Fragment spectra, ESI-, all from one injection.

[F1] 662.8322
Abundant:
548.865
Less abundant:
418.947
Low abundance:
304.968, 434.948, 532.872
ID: Reads as inorganic or metal-containing ion. (p = 0.65). Elutes at 581 s. CE 35.

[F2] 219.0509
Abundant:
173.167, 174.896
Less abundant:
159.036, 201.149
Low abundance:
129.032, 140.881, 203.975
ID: Best ion formula, uncertain: C8H11O7-. This scan alone may not settle the call. Some main peaks are unassigned, so the spectrum may be mixed. Elutes at 544 s. CE 35.

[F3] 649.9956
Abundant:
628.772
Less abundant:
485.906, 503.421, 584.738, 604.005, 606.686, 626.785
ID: Reads as inorganic or metal-containing ion. (p = 0.65). Elutes at 376 s. CE 35.

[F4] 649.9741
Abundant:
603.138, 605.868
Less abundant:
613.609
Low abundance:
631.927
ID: Reads as inorganic or metal-containing ion. (p = 0.65). Elutes at 388 s. CE 35.

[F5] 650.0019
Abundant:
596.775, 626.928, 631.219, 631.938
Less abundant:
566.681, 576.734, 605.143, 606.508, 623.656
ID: Reads as inorganic or metal-containing ion. (p = 0.65) The spectrum may be mixed. Elutes at 505 s. CE 35.

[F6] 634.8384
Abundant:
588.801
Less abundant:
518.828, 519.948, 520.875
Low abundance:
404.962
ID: Reads as inorganic or metal-containing ion. (p = 0.65). Elutes at 604 s. CE 35.

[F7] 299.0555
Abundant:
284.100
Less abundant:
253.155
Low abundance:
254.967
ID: Best ion formula, uncertain: C16H11O6-. Some main peaks are unassigned, so the spectrum may be mixed. Elutes at 415 s. CE 35.

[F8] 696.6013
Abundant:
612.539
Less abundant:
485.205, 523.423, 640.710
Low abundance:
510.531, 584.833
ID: Reads as inorganic or metal-containing ion. (p = 0.65). Elutes at 664 s. CE 35.

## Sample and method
Listed for the study as a whole: Petroselinum crispum, blank sample
Acquired on: LTQ-FT (Thermo Fisher Scientific)
Sample: tissue: shoot; organism: Petroselinum crispum; treatment: greenhouse grown, 15N labeled; cultivar: Paramount
Data set: LC-MS analysis of parsley
Repository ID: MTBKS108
